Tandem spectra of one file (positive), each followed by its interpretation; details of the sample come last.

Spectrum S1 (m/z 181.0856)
strong (>30%): 181.0848 [C10H13O3+ (precursor)]
medium (5-30%): 93.0692 [C7H9+] 107.0849 [C8H11+] 121.0636 [C8H9O+] 121.1005 125.0583 [C7H9O2+] 135.0429 [C8H7O2+] 135.0799 [C9H11O+] 135.1160 139.0742 [C8H11O2+] 153.0541 [C8H9O3+] 153.0898 [C9H13O2+] 163.0383 163.0752 [C10H11O2+] 163.1109
weak (<5%): 61.9641 90.0207 139.0389 [C7H7O3+]
What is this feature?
C10H13O3+; most likely C10H12O3 as [M+H]+. No structure assigned. Retention time: 0.5 min.

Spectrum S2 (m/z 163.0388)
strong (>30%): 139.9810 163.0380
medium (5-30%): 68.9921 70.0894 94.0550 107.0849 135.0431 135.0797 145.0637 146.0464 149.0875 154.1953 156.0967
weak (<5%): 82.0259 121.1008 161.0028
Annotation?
Best ion formula, uncertain: C9H7O3+. May be an in-source fragment. Retention time: 0.5 min.

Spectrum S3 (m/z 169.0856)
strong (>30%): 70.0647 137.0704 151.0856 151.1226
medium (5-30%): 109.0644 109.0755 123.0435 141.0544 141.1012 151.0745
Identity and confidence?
Losses from the precursor: H2O to 151.0745, C2H4 to 141.0544, C2H6O to 123.0435, C2H4O2 to 109.0644. Low-mass fragments fit 141.0544 C7H9O3+, 137.0704 C7H9N2O+, 123.0435 C7H7O2+, 109.0755 C6H9N2+, 109.0644 C7H9O+. Retention time: 0.6 min.

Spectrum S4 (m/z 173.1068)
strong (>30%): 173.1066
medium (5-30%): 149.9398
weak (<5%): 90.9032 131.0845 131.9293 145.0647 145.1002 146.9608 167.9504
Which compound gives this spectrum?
Reads as inorganic or metal-containing ion. Retention time: 0.7 min.

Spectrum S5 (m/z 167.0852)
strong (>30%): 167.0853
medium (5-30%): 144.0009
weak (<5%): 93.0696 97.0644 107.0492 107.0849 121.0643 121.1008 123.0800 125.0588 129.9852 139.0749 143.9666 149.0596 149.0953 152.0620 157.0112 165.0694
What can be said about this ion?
Best ion formula, uncertain: C13H11+. May be an in-source fragment. Retention time: 0.7 min.

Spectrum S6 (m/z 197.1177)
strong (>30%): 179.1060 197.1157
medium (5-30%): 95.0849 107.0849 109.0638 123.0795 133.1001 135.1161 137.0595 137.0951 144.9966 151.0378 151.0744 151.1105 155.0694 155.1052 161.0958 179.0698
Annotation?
Losses from the precursor: H2O to 179.1060, 2 H2O to 161.0958. Low-mass fragments fit 155.0694 C8H11O3+, 137.0595 C8H9O2+, 135.1161 C10H15+, 107.0849 C8H11+, 95.0849 C7H11+. Retention time: 0.8 min.

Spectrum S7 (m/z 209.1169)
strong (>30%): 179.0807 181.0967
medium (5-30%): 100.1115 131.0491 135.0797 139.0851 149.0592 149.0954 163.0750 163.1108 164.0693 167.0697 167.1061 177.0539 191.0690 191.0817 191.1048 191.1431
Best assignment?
Probably not a sample metabolite as such: calcium adduct ion, CaC6H21N2O3+. Retention time: 0.8 min.

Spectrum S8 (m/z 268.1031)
strong (>30%): 136.0612 [C5H6N5+]
medium (5-30%): 250.0696
weak (<5%): 56.0463 56.0593 59.8963 77.0510 104.0856 127.8301 162.0567
Best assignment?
Best ion formula, uncertain: C10H14N5O4+. Retention time: 0.9 min.
Possible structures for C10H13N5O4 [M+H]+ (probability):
  2-(6-aminopurin-9-yl)-5-methoxyoxolane-3,4-diol, COC1OC(n2cnc3c(N)ncnc32)C(O)C1O (14%)
  Adenosine, Nc1ncnc2c1ncn2C1OC(CO)C(O)C1O (9%)
  2-(hydroxymethyl)-5-(2-imino-1H-purin-9-yl)oxolane-3,4-diol, N=c1nc2c(c[nH]1)ncn2C1OC(CO)C(O)C1O (8%)
  none of these (69%)

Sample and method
Source given for the study: environmental samples
MS platform: LTQ Orbitrap Elite
Study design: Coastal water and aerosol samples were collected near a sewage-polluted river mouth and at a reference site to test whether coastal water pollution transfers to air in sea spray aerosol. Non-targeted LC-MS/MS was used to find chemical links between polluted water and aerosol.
Material: sea spray aerosol on filter
Dataset: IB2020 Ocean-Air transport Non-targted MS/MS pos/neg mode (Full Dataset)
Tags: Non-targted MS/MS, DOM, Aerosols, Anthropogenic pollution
